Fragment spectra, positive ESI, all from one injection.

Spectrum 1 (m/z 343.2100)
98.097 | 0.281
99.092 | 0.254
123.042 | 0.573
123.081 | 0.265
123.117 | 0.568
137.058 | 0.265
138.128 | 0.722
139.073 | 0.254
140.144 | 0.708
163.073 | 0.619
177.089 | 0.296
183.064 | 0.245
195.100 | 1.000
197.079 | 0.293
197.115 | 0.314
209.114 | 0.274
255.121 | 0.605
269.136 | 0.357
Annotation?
Tentative composition C18H31O6+. The call may need more than this one scan. Much of the strong signal is not assigned to this ion. RT = 318 s

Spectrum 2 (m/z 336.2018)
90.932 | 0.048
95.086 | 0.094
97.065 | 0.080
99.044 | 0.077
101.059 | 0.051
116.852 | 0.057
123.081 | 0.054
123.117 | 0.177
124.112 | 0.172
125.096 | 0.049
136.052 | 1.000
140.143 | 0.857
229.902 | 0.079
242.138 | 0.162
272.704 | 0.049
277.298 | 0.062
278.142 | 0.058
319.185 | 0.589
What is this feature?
Tentative composition C15H30NO7+. The call may need more than this one scan. RT = 311 s

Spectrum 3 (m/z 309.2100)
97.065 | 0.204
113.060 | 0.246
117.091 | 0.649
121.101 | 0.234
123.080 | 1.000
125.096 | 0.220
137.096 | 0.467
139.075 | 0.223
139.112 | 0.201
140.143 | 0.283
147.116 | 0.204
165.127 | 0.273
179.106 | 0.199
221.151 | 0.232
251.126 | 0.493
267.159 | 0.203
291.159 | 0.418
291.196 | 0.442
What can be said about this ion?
Small ions: 140.143 C9H18N+, 121.101 C9H13+. No formula scored well. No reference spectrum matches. RT = 314 s

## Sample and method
Organism: Homo sapiens
Mass spectrometer: LTQ Orbitrap Velos
Preparation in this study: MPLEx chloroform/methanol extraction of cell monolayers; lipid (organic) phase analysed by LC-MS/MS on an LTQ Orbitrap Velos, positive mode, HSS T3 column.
This injection: method: lipidomics LC-MS/MS positive mode, HSS T3 column, LTQ Orbitrap Velos; time: 48 h; material: primary human airway epithelial cells; treatment: icMERS-CoV infection
Title: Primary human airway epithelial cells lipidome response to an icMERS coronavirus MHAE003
